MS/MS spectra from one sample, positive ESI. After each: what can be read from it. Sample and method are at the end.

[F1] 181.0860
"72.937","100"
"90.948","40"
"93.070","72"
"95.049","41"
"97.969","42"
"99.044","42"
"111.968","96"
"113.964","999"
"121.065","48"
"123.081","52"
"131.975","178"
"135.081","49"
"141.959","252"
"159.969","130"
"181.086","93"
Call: Ion formula probably C10H13O3+. Some main peaks are unassigned, so the spectrum may be mixed. RT = 87 s

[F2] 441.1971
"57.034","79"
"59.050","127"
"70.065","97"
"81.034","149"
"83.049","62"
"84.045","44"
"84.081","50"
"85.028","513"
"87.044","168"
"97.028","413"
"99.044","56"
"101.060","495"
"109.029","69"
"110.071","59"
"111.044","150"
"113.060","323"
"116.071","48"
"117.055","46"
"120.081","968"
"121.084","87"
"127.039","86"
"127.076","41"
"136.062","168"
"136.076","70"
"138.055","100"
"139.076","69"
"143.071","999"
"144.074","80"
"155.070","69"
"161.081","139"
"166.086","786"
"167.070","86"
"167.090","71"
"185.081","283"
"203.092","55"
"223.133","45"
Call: By mass alone: 167.070 C9H11O3+, 161.081 C7H13O4+, 155.070 C8H11O3+, 143.071 C7H11O3+, 139.076 C8H11O2+, 138.055 C7H8NO2+, 136.076 C8H10NO+, 136.062 C5H6N5+, 127.039 C6H7O3+, 120.081 C8H10N+, 113.060 C6H9O2+, 111.044 C6H7O2+, 110.071 C5H8N3+, 109.029 C6H5O2+, 101.060 C5H9O2+, 99.044 C5H7O2+, 97.028 C5H5O2+, 87.044 C4H7O2+, 85.028 C4H5O2+, 83.049 C5H7O+, 81.034 C5H5O+, 70.065 C4H8N+, 59.050 C3H7O+, 57.034 C3H5O+. Often a marker: 136.062 (protonated adenine), 120.081 (phenylalanine immonium); isomers are possible. Formula: undetermined. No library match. RT = 30 s

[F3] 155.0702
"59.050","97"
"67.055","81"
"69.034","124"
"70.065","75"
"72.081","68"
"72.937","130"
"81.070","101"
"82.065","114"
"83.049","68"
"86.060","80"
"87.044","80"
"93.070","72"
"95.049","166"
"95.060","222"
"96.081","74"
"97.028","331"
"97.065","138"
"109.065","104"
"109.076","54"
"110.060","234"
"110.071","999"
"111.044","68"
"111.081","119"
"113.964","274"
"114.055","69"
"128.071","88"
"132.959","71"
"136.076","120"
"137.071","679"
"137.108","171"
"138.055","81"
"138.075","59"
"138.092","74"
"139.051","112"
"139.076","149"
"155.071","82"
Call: Ion formula probably C8H11O3+. RT = 23 s

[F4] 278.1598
"71.049","187" "C4H7O+"
"81.070","198" "C6H9+"
"83.049","187" "C5H7O+"
"84.081","180" "C5H10N+"
"85.028","362" "C4H5O2+"
"93.070","185" "C7H9+"
"95.049","201" "C6H7O+"
"97.065","253" "C6H9O+"
"99.044","665" "C5H7O2+"
"101.060","437" "C5H9O2+"
"107.086","405" "C8H11+"
"109.065","310" "C7H9O+"
"109.101","328" "C8H13+"
"113.060","216" "C6H9O2+"
"114.066","677"
"119.086","188" "C9H11+"
"121.101","198" "C9H13+"
"125.060","219" "C7H9O2+"
"125.096","330" "C8H13O+"
"127.076","323" "C7H11O2+"
"139.112","193" "C9H15O+"
"143.070","369" "C7H11O3+"
"149.096","552" "C10H13O+"
"155.070","358"
"165.091","372" "C10H13O2+"
"167.107","209" "C10H15O2+"
"179.107","490" "C11H15O2+ (loss of CH9NO4)"
"183.102","302" "C10H15O3+ (loss of C2H9NO3)"
"195.102","366" "C11H15O3+ (loss of CH9NO3)"
"197.118","206" "C11H17O3+ (loss of CH7NO3)"
"207.102","724" "C12H15O3+ (loss of H9NO3)"
"207.138","773"
"225.112","592" "C12H17O4+ (loss of 2 H2O + NH3)"
"225.148","331"
"243.123","999" "C12H19O5+ (loss of H2O + NH3)"
"260.103","406"
Call: Ion formula probably C12H24NO6+. RT = 112 s

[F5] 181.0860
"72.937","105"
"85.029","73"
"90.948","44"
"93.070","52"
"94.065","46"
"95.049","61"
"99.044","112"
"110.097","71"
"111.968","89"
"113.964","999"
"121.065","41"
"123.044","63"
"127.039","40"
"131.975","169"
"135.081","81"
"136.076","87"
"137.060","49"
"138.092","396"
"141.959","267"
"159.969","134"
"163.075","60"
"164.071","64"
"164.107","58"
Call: The ion is C10H13O3+. Possibly formed in the source. Some main peaks are unassigned, so the spectrum may be mixed. RT = 43 s

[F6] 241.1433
"71.049","130" "C4H7O+"
"93.070","134" "C7H9+"
"95.049","293" "C6H7O+"
"95.086","162" "C7H11+"
"97.065","132" "C6H9O+"
"99.044","401" "C5H7O2+"
"107.086","195" "C8H11+"
"109.065","222" "C7H9O+"
"113.964","140"
"121.065","288" "C8H9O+"
"123.081","232" "C8H11O+"
"125.060","145" "C7H9O2+"
"125.096","135" "C8H13O+"
"135.081","136" "C9H11O+"
"137.060","170" "C8H9O2+"
"140.047","519" "C7H8O3+•"
"149.096","175" "C10H13O+ (loss of C3H8O3)"
"153.091","152" "C9H13O2+ (loss of C4H8O2)"
"155.070","999" "C8H11O3+ (loss of C5H10O)"
"156.995","222"
"165.055","153"
"165.091","220" "C10H13O2+ (loss of C3H8O2)"
"179.071","129" "C10H11O3+ (loss of C3H10O)"
"181.050","568"
"182.117","149"
"193.050","212"
"197.081","143" "C10H13O4+ (loss of C3H8)"
"198.021","138"
"207.066","290"
"218.995","161"
"219.081","413"
"223.133","152" "C13H19O3+ (loss of H2O)"
"223.144","161"
"225.076","239"
"237.092","203"
"241.142","145" "C13H21O4+ precursor"
Call: Ion formula probably C13H21O4+. This spectrum alone may not be enough to confirm it. RT = 73 s

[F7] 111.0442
"55.018","87" "C3H3O+ (loss of C3H4O)"
"55.055","676" "C4H7+ (loss of C2O2)"
"65.039","152" "C5H5+ (loss of CH2O2)"
"69.034","169" "C4H5O+ (loss of C2H2O)"
"70.065","46"
"70.942","78"
"77.999","221"
"82.041","43"
"83.049","960" "C5H7O+ (loss of CO)"
"84.053","48"
"87.004","999"
"88.004","112"
"89.002","52"
"96.009","69"
"97.010","43"
"105.003","40"
"111.044","703" "C6H7O2+ precursor"
Call: Likely formula C6H6O2 ([M+H]+, ion C6H7O2+). RT = 39 s

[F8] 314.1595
"70.065","128" "C4H8N+"
"74.024","60" "C2H4NO2+"
"82.065","49" "C5H8N+"
"84.081","45" "C5H10N+"
"86.097","44" "C5H12N+"
"88.039","76" "C3H6NO2+"
"95.049","435" "C6H7O+"
"143.056","40"
"148.112","58" "C10H14N+"
"149.060","197" "C9H9O2+"
"149.096","300" "C10H13O+"
"176.107","142" "C11H14NO+"
"186.092","67" "C12H12NO+"
"187.046","310"
"204.102","75" "C12H14NO2+"
"205.056","164"
"209.103","203" "C8H17O6+"
"222.113","999" "C12H16NO3+ (loss of C3H8O3)"
"223.116","157"
"227.113","116"
"235.082","77"
"253.092","385"
"254.094","47"
"271.103","80"
"297.082","121"
"298.165","43"
Call: Ion formula probably C15H24NO6+. This ion alone may not settle the call. RT = 49 s

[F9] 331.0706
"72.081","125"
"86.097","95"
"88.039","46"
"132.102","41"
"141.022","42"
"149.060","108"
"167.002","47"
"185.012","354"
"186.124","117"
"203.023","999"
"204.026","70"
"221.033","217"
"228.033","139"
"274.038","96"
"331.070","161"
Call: Neutral losses: C6H10O4 to 185.012. By mass alone: 86.097 C5H12N+, 72.081 C4H10N+. Formula: undetermined. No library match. RT = 52 s

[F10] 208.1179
"57.034","185" "C3H5O+"
"69.034","306" "C4H5O+"
"70.065","201" "C4H8N+"
"71.049","151" "C4H7O+"
"85.028","203" "C4H5O2+"
"86.097","236" "C5H12N+"
"87.044","999" "C4H7O2+"
"97.028","601" "C5H5O2+"
"99.044","218" "C5H7O2+"
"101.060","180" "C5H9O2+"
"109.076","171"
"113.060","261" "C6H9O2+ (loss of C2H9NO3)"
"114.092","128" "C6H12NO+ (loss of C2H6O4)"
"115.039","270" "C5H7O3+ (loss of C3H11NO2)"
"119.016","132"
"123.092","365"
"124.040","483" "C6H6NO2+ (loss of C2H12O3)"
"127.076","126" "C7H11O2+ (loss of CH7NO3)"
"129.018","300"
"137.046","223"
"147.029","128"
"149.060","138"
"150.055","450"
"155.070","445" "C8H11O3+ (loss of 2 H2O + NH3)"
"156.975","137"
"157.013","159"
"164.071","169"
"164.107","241"
"173.081","352" "C8H13O4+ (loss of H2O + NH3)"
"177.055","320"
"184.970","171"
"190.087","161"
"190.123","331"
"192.066","266"
"192.102","362"
"192.139","787"
Call: Ion formula probably C8H18NO5+. RT = 24 s

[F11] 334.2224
"74.097","203" "C4H12N+"
"81.070","123" "C6H9+"
"83.049","127" "C5H7O+"
"85.029","94" "C4H5O2+"
"86.097","239" "C5H12N+"
"95.049","227" "C6H7O+"
"97.029","72" "C5H5O2+"
"99.044","229" "C5H7O2+"
"101.060","84" "C5H9O2+"
"109.065","179" "C7H9O+"
"111.044","95" "C6H7O2+"
"111.081","87" "C7H11O+"
"123.045","105" "C7H7O2+"
"127.039","119" "C6H7O3+"
"137.060","92" "C8H9O2+"
"139.076","87" "C8H11O2+"
"141.055","74" "C7H9O3+"
"153.055","117" "C8H9O3+"
"153.091","154" "C9H13O2+"
"155.070","999" "C8H11O3+"
"155.107","102" "C9H15O2+"
"165.091","88" "C10H13O2+"
"167.107","74" "C10H15O2+"
"171.102","84" "C9H15O3+"
"179.107","84" "C11H15O2+"
"181.087","81" "C10H13O3+"
"199.097","120"
"206.103","98" "C8H16NO5+"
"209.118","88"
"235.133","83" "C14H19O3+ (loss of C2H13NO3)"
"237.148","105" "C14H21O3+ (loss of C2H11NO3)"
"253.144","292" "C14H21O4+ (loss of C2H11NO2)"
"263.128","130"
"281.138","109"
"298.166","80"
"317.115","75"
Call: Ion formula probably C16H32NO6+. RT = 78 s

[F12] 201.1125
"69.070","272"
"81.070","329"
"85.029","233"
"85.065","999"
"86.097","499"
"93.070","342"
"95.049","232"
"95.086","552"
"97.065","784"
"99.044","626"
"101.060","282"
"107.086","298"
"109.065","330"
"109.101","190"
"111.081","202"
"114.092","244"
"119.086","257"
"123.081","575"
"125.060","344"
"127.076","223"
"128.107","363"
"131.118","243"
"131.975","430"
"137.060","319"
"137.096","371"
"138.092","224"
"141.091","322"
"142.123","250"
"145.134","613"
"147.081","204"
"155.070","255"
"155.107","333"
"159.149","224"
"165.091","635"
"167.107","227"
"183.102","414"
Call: Neutral losses: H2O to 183.102, 2 H2O to 165.091, CH2O2 to 155.107, CH2O2 + H2O to 137.096. By mass alone: 155.107 C9H15O2+, 155.070 C8H11O3+, 141.091 C8H13O2+, 138.092 C8H12NO+, 137.096 C9H13O+, 131.118 C6H15N2O+, 128.107 C7H14NO+, 127.076 C7H11O2+, 125.060 C7H9O2+, 123.081 C8H11O+, 111.081 C7H11O+, 109.101 C8H13+, 109.065 C7H9O+, 107.086 C8H11+, 101.060 C5H9O2+, 99.044 C5H7O2+, 97.065 C6H9O+, 95.086 C7H11+, 95.049 C6H7O+, 93.070 C7H9+, 85.065 C5H9O+, 85.029 C4H5O2+, 81.070 C6H9+, 69.070 C5H9+. Formula: undetermined. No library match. RT = 87 s

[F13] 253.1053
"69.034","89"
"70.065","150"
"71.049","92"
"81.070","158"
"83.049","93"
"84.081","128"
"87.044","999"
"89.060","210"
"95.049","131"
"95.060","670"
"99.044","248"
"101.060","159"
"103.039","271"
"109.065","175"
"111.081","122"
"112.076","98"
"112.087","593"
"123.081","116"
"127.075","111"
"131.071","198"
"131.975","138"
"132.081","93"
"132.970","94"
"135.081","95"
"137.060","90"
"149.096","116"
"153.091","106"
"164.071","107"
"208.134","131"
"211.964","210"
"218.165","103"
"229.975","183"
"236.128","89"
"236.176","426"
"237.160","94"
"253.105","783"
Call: Neutral losses: C2H8NO4P to 112.087. By mass alone: 153.091 C9H13O2+, 149.096 C10H13O+, 135.081 C9H11O+, 132.081 C9H10N+, 131.071 C6H11O3+, 127.075 C7H11O2+, 123.081 C8H11O+, 112.087 C5H10N3+, 112.076 C6H10NO+, 111.081 C7H11O+, 109.065 C7H9O+, 103.039 C4H7O3+, 101.060 C5H9O2+, 99.044 C5H7O2+, 95.060 C5H7N2+, 95.049 C6H7O+, 89.060 C4H9O2+, 87.044 C4H7O2+, 84.081 C5H10N+, 83.049 C5H7O+, 81.070 C6H9+, 71.049 C4H7O+, 70.065 C4H8N+, 69.034 C4H5O+. Often a marker: 89.060 (polyethylene glycol unit), 70.065 (proline immonium); isomers are possible. Formula: undetermined. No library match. RT = 75 s

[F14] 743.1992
"185.042","130" "C6H10NaO5+"
"221.042","74" "C9H10NaO5+"
"383.095","999" "C15H20NaO10+"
"384.098","181"
Call: Ion formula probably C30H40NaO20+. RT = 58 s

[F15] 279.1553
"81.034","317" "C5H5O+"
"82.065","56" "C5H8N+"
"84.081","999" "C5H10N+"
"85.084","59"
"86.096","137" "C5H12N+"
"96.044","69" "C5H6NO+"
"96.922","344"
"97.028","66" "C5H5O2+"
"98.060","126" "C5H8NO+"
"98.919","143"
"112.896","607"
"122.925","96"
"124.923","68"
"128.071","746" "C6H10NO2+"
"130.050","58" "C5H8NO3+"
"130.087","421" "C6H12NO2+"
"147.113","117" "C6H15N2O2+"
"164.107","130" "C10H14NO+"
"164.921","64"
"180.066","95" "C9H10NO3+ (loss of C2H13NO3)"
"195.978","67"
"201.132","61"
"210.894","76"
"212.843","339"
"212.852","148"
"216.951","85"
"225.123","345" "C11H17N2O3+ (loss of 3 H2O)"
"226.015","91"
"226.071","71"
"226.108","60" "C11H16NO4+ (loss of 2 H2O + NH3)"
"239.016","58"
"243.134","131" "C11H19N2O4+ (loss of 2 H2O)"
"244.118","69" "C11H18NO5+ (loss of H2O + NH3)"
"261.144","115" "C11H21N2O5+ (loss of H2O)"
"262.092","91"
"279.155","305" "C11H23N2O6+ precursor"
Call: Likely formula C11H22N2O6 ([M+H]+, ion C11H23N2O6+). Likely class: Carboxylic acids and derivatives. RT = 14 s.
Possible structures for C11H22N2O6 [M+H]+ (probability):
39% NC(CCCCNCC(=O)C(O)C(O)CO)C(=O)O
17% NC(CCCCNCC1(O)OCC(O)C1O)C(=O)O
44% something else

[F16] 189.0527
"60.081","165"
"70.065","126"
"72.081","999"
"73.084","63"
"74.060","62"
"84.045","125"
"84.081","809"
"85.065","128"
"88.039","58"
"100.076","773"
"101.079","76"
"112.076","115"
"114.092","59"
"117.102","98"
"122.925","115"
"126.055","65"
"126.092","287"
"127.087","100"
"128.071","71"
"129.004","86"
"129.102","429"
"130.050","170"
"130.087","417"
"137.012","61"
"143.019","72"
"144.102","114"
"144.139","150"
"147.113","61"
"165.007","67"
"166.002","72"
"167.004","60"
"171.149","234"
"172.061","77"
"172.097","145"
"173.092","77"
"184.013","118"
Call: By mass alone: 130.050 C5H8NO3+, 126.055 C6H8NO2+, 112.076 C6H10NO+, 100.076 C5H10NO+, 85.065 C5H9O+, 84.081 C5H10N+, 84.045 C4H6NO+, 74.060 C3H8NO+, 72.081 C4H10N+, 70.065 C4H8N+, 60.081 C3H10N+. Often a marker: 84.081 (lysine or pipecolate immonium); isomers are possible. Formula: undetermined. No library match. RT = 17 s

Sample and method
Sample origin: Homo sapiens
Acquired on: Q Exactive
Study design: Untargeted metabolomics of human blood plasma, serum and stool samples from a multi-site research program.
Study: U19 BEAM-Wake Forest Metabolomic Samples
